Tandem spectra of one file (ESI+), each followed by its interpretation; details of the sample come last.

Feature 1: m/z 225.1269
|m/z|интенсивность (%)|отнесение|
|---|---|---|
|207.0558|100||
|207.1173|88|C16H15+ (H2O lost)|
|225.1280|73|precursor|
|169.1016|58|C13H13+ (C3H4O lost)|
|179.0608|52||
|181.1021|45|C14H13+ (C2H4O lost)|
|141.0701|39|C11H9+ (C5H8O lost)|
|179.0854|36|C14H11+ (C2H6O lost)|
|209.0717|32||
|155.0860|29|C12H11+ (C4H6O lost)|
|183.1170|29|C14H15+ (C2H2O lost)|
|178.0777|25|C14H10+•|
|192.0935|24|C15H12+•|
|197.0964|23|C14H13O+ (C2H4 lost)|
|223.0499|20||
|208.1206|18||
|192.0446|17||
|197.1319|17|C15H17+ (CO lost)|
Call: Best ion formula, uncertain: C16H17O+. RT = 1258 s

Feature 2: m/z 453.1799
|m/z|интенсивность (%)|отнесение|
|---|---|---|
|453.1819|100|precursor|
|351.1136|66|C23H15N2O2+ (C5H10O2 lost)|
|223.0871|46|C14H11N2O+|
|313.2744|40||
|235.0871|39|C15H11N2O+|
|236.0938|25|C15H12N2O+•|
|435.1712|21|C28H23N2O3+ (H2O lost)|
|155.0858|19|C12H11+|
|224.0940|18|C14H12N2O+•|
|352.1177|17||
|201.0914|14|C13H13O2+|
|199.0760|11|C13H11O2+|
|183.0807|9|C13H11O+|
|171.0809|8|C12H11O+|
|323.1184|8|C22H15N2O+ (C6H10O3 lost)|
|314.2781|8||
|417.1611|7|C28H21N2O2+ (2 H2O lost)|
|436.1745|7||
Call: Best ion formula, uncertain: C28H25N2O4+. RT = 1258 s

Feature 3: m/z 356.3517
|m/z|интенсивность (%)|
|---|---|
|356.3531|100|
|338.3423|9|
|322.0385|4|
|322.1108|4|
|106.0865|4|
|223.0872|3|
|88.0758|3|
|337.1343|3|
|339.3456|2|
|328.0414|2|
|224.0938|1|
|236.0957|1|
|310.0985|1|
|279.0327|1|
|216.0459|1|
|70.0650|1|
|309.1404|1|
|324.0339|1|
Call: Ion C22H46NO2+, likely [M+H]+ of C22H45NO2; structure open. RT = 1261 s

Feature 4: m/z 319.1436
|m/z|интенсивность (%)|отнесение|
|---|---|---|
|237.0664|100|C14H9N2O2+ (C6H10 lost)|
|83.0856|34|C6H11+|
|261.1028|20|C17H13N2O+ (C3H6O lost)|
|301.1342|19|C20H17N2O+ (H2O lost)|
|238.0699|17||
|319.1449|6|precursor|
|302.1382|5||
|286.1101|3||
|262.1064|3||
|84.0894|3||
|209.0709|3||
|120.0447|2||
|277.1781|2||
|317.2957|2||
|208.0166|2||
|283.1229|2||
|260.0938|2||
|239.0725|2||
Call: [M+H]+ of C20H18N2O2; a weak lead is O=C1c2ccccc2-c2onc3ccc(NCC4CCCC4)c1c23 or something close to it. RT = 1263 s

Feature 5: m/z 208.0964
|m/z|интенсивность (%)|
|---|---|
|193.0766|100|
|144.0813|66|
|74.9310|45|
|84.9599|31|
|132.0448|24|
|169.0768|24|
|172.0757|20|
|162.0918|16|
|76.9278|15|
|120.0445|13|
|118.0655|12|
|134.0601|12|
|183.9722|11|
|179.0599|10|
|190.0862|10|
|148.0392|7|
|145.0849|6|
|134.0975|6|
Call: Ion C11H14NO3+, likely [M+H]+ of C11H13NO3; structure open. Some main peaks are unassigned, so the spectrum may be mixed. RT = 1270 s

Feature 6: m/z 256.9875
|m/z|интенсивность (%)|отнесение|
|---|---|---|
|183.9720|100|C8H4Cl2N+ (C2H3NO2 lost)|
|176.0139|96|C9H5ClN2+•|
|166.0062|96|C8H5ClNO+ (C2H2ClNO lost)|
|177.0212|67|C9H6ClN2+ (CHClO2 lost)|
|211.9906|60|C9H6Cl2N2+•|
|133.0525|60|C8H7NO+•|
|185.9691|54||
|205.0170|46|C10H6ClN2O+ (HClO lost)|
|213.9877|32||
|178.0097|31||
|150.0111|29|C8H5ClN+ (C2H2ClNO2 lost)|
|175.0063|28|C9H4ClN2+ (CH3ClO2 lost)|
|167.0134|28|C8H6ClNO+•|
|138.0105|27|C7H5ClN+ (C3H2ClNO2 lost)|
|151.0186|25|C8H6ClN+•|
|194.0246|23|C9H7ClN2O+•|
|165.0216|23|C8H6ClN2+ (C2HClO2 lost)|
|179.0179|22||
Call: Best ion formula, uncertain: C10H7Cl2N2O2+. RT = 1271 s

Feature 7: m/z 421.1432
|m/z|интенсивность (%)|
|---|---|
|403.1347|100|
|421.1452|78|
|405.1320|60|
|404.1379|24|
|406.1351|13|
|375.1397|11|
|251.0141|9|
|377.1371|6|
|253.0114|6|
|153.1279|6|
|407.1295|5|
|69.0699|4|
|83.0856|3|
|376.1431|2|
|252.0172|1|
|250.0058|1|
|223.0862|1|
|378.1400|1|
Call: Neutral losses: H2O to 403.1347, CH2O2 to 375.1397. RT = 1278 s

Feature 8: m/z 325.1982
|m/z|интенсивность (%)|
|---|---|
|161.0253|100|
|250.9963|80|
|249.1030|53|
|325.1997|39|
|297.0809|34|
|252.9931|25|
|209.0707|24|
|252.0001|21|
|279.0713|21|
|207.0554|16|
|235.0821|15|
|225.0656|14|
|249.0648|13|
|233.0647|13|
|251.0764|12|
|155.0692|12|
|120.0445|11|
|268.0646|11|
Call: Best ion formula, uncertain: C16H30NaO5+. A better scan would help confirm this. Some main peaks are unassigned, so the spectrum may be mixed. RT = 1280 s

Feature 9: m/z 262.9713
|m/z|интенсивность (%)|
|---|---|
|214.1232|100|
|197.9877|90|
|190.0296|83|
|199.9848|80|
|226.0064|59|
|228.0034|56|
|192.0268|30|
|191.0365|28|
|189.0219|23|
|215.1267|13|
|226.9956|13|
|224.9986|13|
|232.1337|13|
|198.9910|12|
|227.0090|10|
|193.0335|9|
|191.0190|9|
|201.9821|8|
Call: Best ion formula, uncertain: C10H8Cl3N2+. The selected precursor is its M+2 isotope peak. RT = 1280 s

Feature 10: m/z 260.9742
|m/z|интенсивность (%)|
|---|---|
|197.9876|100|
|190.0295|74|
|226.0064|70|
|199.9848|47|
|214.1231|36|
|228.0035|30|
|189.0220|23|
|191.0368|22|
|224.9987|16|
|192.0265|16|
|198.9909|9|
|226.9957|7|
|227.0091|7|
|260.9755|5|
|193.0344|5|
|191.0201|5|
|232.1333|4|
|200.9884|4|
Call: Ion C10H8Cl3N2+, likely [M+H]+ of C10H7Cl3N2; structure open. RT = 1282 s

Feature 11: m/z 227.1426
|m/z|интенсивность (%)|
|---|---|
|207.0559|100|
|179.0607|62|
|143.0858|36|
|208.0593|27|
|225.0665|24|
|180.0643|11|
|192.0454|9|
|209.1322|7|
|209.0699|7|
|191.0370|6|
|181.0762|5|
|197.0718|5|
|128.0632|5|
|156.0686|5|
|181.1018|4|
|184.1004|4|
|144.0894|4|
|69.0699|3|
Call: Ion formula C16H19O+; adduct and structure open. This ion alone may not settle the call. Some main peaks are unassigned, so the spectrum may be mixed. RT = 1283 s

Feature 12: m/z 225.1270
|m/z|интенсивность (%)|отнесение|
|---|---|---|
|207.0560|100||
|207.1172|96|C16H15+ (H2O lost)|
|225.1282|78|precursor|
|169.1014|62|C13H13+ (C3H4O lost)|
|141.0701|43|C11H9+ (C5H8O lost)|
|179.0607|43||
|179.0856|40|C14H11+ (C2H6O lost)|
|183.1167|39|C14H15+ (C2H2O lost)|
|181.1013|37|C14H13+ (C2H4O lost)|
|155.0861|32|C12H11+ (C4H6O lost)|
|178.0779|28|C14H10+•|
|192.0937|26|C15H12+•|
|197.0969|23|C14H13O+ (C2H4 lost)|
|197.1337|17|C15H17+ (CO lost)|
|208.1213|16||
|209.0718|13||
|129.0703|13|C10H9+ (C6H8O lost)|
|143.0856|12|C11H11+ (C5H6O lost)|
Call: Best ion formula, uncertain: C16H17O+. RT = 1292 s

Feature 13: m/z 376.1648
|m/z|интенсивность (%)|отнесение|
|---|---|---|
|225.1280|100|C16H17O+ (C6H5N3O2 lost)|
|289.0977|86|C18H13N2O2+ (C4H9NO lost)|
|358.1559|77|C22H20N3O2+ (H2O lost)|
|239.1185|70|C15H15N2O+ (C7H7NO2 lost)|
|183.1173|67|C14H15+ (C8H7N3O3 lost)|
|301.0977|64|C19H13N2O2+ (C3H9NO lost)|
|243.1387|58|C16H19O2+ (C6H3N3O lost)|
|207.1174|57|C16H15+ (C6H7N3O3 lost)|
|316.1089|53|C19H14N3O2+ (C3H8O lost)|
|205.0508|49||
|376.1665|38|precursor|
|273.1030|33|C18H13N2O+ (C4H9NO2 lost)|
|182.0605|30|C12H8NO+ (C10H14N2O2 lost)|
|255.1371|27||
|240.1248|24||
|265.0979|24|C16H13N2O2+ (C6H9NO lost)|
|197.1331|22|C15H17+ (C7H5N3O3 lost)|
|288.1137|22|C18H14N3O+ (C4H8O2 lost)|
Call: Best ion formula, uncertain: C22H22N3O3+. RT = 1292 s

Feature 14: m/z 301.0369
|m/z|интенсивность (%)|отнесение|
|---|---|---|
|283.0275|100|C15H8ClN2O2+ (H2O lost)|
|285.0247|31||
|284.0309|19||
|286.0280|4||
|87.0441|3||
|154.0061|2||
|130.0293|2||
|255.0328|2||
|220.0640|1||
|299.0540|1||
Call: Best ion formula, uncertain: C15H10ClN2O3+. RT = 1297 s.
Possible structures for C15H9ClN2O3 [M+H]+ (probability): 6-chloro-3-nitro-4-phenyl-1H-quinolin-2-one, O=c1[nH]c2ccc(Cl)cc2c(-c2ccccc2)c1[N+](=O)[O-] (0.20) | none of these (0.80)

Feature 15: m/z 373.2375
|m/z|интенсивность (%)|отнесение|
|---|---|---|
|205.0509|100||
|204.0433|29||
|373.2393|27|precursor|
|206.0540|8||
|155.0682|7|C6H12NaO3+|
|207.0474|5||
|98.0340|5||
|127.0368|2||
|324.3269|2||
|111.0421|2||
|239.0147|2||
|289.0982|1||
|358.1567|1||
|371.2268|1||
|239.1181|1||
|206.0400|1||
|203.0374|1||
|355.1941|1||
Call: Best ion formula, uncertain: C18H38NaO4S+. RT = 1300 s.
Possible structures for C18H38O4S [M+Na]+ (probability): CCCCCCCCCCCCS(=O)CCOCCOCCO (in silico) (0.13) | none of these (0.87)

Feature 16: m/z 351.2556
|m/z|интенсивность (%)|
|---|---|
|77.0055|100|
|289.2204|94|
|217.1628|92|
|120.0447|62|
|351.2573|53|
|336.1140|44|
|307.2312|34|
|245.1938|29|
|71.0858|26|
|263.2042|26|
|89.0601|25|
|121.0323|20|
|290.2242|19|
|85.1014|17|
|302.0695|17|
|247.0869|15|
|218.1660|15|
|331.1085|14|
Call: Fragments with one fitting formula: 89.0601 C4H9O2+, 85.1014 C6H13+, 71.0858 C5H11+. Formula candidates: C18H39O4S+, score 0.21. RT = 1300 s

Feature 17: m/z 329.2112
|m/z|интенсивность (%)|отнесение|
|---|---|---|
|161.0246|100||
|329.2129|60|precursor|
|160.0169|24||
|83.0105|6|C2H4NaO2+|
|162.0278|5||
|163.0206|5||
|111.0419|4|C4H8NaO2+|
|190.0330|2||
|310.3114|1||
Call: [M+Na]+ of C16H34O3S; a weak lead is 2-(2-dodecylsulfinylethoxy)ethanol, CCCCCCCCCCCCS(=O)CCOCCO or something close to it. Class: Organooxygen compounds. RT = 1313 s.
Possible structures for C16H34O3S [M+Na]+ (probability): 2-(2-dodecylsulfinylethoxy)ethanol, CCCCCCCCCCCCS(=O)CCOCCO (0.63) | none of these (0.37)

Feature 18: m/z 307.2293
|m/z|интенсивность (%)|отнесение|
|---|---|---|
|77.0056|100|C2H5OS+|
|307.2309|58|precursor|
|217.1627|37|C12H25OS+ (C4H10O2 lost)|
|71.0856|22|C5H11+|
|85.1013|15|C6H13+|
|245.1939|9|C14H29OS+ (C2H6O2 lost)|
|235.1731|7|C12H27O2S+ (C4H8O lost)|
|62.9899|6|CH3OS+|
|263.2051|6|C14H31O2S+ (C2H4O lost)|
|69.0699|6|C5H9+|
|218.1659|5||
|57.0698|5|C4H9+|
|83.0857|5|C6H11+|
|79.0015|5||
|89.0597|5||
|97.1014|4|C7H13+|
|289.2203|4|C16H33O2S+ (H2O lost)|
|58.9948|3||
Call: [M+H]+ of C16H34O3S; a weak lead is 2-(2-dodecylsulfinylethoxy)ethanol, CCCCCCCCCCCCS(=O)CCOCCO or something close to it. RT = 1314 s.
Possible structures for C16H34O3S [M+H]+ (probability): 2-(2-dodecylsulfinylethoxy)ethanol, CCCCCCCCCCCCS(=O)CCOCCO (0.46) | none of these (0.54)

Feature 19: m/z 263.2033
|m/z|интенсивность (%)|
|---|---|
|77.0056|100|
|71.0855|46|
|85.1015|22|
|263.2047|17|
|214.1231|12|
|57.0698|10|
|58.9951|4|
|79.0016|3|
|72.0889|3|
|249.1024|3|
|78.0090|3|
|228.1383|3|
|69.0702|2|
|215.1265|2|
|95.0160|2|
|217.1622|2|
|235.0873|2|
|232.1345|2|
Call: Fragments with one fitting formula: 85.1015 C6H13+, 71.0855 C5H11+, 57.0698 C4H9+. Formula candidates: C14H31O2S+, score 0.19. RT = 1315 s

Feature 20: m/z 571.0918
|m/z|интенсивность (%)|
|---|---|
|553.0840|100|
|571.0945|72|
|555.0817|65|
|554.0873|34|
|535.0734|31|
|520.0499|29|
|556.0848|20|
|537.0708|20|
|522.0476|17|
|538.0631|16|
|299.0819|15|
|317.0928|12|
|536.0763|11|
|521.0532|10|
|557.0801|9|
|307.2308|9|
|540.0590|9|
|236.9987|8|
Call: Neutral losses: H2O to 553.0840, 2 H2O to 535.0734. RT = 1316 s

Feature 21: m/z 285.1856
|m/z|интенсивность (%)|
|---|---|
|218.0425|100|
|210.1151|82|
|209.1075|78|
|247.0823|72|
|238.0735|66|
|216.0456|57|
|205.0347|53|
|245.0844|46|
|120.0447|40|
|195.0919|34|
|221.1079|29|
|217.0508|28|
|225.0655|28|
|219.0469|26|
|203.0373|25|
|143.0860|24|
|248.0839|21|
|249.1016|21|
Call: Fragments with one fitting formula: 143.0860 C11H11+. RT = 1319 s

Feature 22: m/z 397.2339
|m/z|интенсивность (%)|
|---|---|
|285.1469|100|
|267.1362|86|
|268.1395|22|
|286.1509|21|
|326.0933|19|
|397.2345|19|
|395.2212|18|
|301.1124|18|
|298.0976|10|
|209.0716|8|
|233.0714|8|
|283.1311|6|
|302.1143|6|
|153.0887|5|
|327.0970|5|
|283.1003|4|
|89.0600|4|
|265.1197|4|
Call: Likely calcium adduct ion: CaC16H39NO7+. RT = 1323 s

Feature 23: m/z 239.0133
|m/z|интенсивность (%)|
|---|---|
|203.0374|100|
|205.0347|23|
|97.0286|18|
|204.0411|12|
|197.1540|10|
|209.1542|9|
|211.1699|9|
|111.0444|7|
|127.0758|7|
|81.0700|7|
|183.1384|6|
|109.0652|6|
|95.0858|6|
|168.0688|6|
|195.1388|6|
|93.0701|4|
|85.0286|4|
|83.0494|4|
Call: Neutral losses: HCl to 203.0374. RT = 1328 s

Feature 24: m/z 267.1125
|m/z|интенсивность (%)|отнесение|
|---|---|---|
|249.1029|100|C16H13N2O+ (H2O lost)|
|221.1078|44|C15H13N2+ (CH2O2 lost)|
|215.1266|38||
|267.1136|26|precursor|
|214.1232|20||
|250.1062|17||
|209.0716|10|C13H9N2O+ (C3H6O lost)|
|222.1112|7||
|216.1295|4||
|233.1378|4||
|222.0790|4||
|193.0761|4||
|192.0684|3||
|251.1173|3||
|223.1231|3||
|206.0849|3||
|194.0843|3||
|232.1335|2||
Call: Ion C16H15N2O2+, likely [M+H]+ of C16H14N2O2; structure open. RT = 1331 s

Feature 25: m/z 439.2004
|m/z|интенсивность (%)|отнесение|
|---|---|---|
|223.0870|100|C14H11N2O+|
|224.0934|51|C14H12N2O+•|
|225.1018|27|C14H13N2O+|
|439.2022|17|precursor|
|337.1341|8|C23H17N2O+ (C5H10O2 lost)|
|421.1917|7|C28H25N2O2+ (H2O lost)|
|236.0947|6||
|237.1020|5|C15H13N2O+|
|195.0919|4||
|226.1055|4||
|338.1389|3||
|223.2593|2||
|422.1953|2||
|198.0790|2||
|238.1092|2||
|197.1068|2||
|143.0858|2||
|403.1812|1||
Call: Best ion formula, uncertain: C28H27N2O3+. RT = 1333 s

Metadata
Sample origin: Pseudomonas aurantiaca
Instrument: maXis
Preparation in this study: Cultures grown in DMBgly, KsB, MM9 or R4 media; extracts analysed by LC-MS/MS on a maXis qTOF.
Strain: PB-St2
Study: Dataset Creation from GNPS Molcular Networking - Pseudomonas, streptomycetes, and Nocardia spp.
